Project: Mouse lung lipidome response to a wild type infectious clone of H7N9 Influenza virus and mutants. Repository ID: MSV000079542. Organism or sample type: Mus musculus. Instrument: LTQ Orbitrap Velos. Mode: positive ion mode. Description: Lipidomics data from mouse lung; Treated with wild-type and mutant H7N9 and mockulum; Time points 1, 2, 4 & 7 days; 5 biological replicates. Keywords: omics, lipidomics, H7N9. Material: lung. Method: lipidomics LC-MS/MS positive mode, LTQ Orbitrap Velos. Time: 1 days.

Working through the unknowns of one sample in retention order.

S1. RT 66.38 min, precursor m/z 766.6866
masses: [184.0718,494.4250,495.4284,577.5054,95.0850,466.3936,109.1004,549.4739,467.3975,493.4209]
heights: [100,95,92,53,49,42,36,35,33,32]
Low-mass fragments fit 109.1004 C8H13+, 95.0850 C7H11+.

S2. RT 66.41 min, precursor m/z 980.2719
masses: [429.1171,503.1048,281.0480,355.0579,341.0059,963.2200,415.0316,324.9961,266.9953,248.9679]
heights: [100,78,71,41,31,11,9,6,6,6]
Likely siloxane background ion. This scan alone may not settle the call.

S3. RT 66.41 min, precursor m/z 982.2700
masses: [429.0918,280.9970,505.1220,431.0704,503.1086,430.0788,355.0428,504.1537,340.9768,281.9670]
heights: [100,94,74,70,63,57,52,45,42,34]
Likely siloxane background ion. This scan alone may not settle the call.

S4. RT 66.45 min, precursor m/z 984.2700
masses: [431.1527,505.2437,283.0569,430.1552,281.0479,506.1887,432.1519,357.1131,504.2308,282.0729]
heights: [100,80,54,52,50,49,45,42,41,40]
Likely siloxane background ion. This scan alone may not settle the call.

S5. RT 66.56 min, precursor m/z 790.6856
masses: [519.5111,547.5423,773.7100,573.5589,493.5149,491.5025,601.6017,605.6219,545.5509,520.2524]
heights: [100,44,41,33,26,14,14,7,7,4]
label: ["C35H67O2+","C37H71O2+",null,"C39H73O2+",null,null,null,"C41H81O2+",null,null]
Tentative composition C49H92NO6+.

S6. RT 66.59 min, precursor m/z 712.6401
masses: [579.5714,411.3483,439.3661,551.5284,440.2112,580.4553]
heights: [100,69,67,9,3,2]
Ion formula C43H86NO6+; adduct and structure open. This scan alone may not settle the call.

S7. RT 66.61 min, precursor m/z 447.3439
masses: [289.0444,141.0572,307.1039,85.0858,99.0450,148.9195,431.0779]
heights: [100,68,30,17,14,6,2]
Tentative composition C28H47O4+. This scan alone may not settle the call. Much of the strong signal is not assigned to this ion.

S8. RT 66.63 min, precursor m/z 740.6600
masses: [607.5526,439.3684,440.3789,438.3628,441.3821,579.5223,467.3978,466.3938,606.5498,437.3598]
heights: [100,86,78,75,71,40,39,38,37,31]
Unknown.

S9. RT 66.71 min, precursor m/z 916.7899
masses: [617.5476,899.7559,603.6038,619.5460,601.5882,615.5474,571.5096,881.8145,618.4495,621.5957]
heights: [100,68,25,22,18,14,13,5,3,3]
label: ["C40H73O4+",null,"C41H79O2+","C36H75O7+","C41H77O2+",null,null,null,null,null]
Tentative composition C57H106NO7+.

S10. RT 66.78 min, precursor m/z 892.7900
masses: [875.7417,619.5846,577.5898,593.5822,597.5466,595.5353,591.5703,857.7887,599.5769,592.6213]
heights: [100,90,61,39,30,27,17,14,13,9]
label: [null,null,"C39H77O2+","C39H77O3+",null,null,"C39H75O3+",null,null,null]
Tentative composition C55H106NO7+. Another ion of the same compound would help confirm this.

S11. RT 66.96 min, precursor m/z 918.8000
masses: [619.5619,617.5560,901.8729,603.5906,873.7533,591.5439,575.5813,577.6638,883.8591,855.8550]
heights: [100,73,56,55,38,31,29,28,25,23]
Tentative composition C57H106NO7+. The selected precursor is its M+2 isotope peak.

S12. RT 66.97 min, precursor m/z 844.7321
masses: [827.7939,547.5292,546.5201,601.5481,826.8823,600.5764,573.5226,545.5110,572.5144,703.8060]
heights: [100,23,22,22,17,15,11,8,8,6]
Tentative composition C53H98NO6+. Much of the strong signal is not assigned to this ion.

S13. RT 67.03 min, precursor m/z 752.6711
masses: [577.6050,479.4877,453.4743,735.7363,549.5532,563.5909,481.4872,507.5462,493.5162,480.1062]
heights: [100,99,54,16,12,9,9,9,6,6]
Ion formula C46H90NO6+; adduct and structure open. This scan alone may not settle the call.

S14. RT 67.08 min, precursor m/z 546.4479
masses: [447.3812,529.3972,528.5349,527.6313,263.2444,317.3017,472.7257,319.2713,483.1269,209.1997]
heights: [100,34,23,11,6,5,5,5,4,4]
label: ["C29H51O3+ (C5H9NO lost)",null,null,null,null,null,null,null,null,null]
Tentative composition C34H60NO4+.

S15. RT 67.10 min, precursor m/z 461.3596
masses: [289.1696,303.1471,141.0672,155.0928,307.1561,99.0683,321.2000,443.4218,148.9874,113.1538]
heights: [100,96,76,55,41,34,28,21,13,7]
Ion formula C29H49O4+; adduct and structure open. This scan alone may not settle the call. Much of the strong signal is not assigned to this ion.
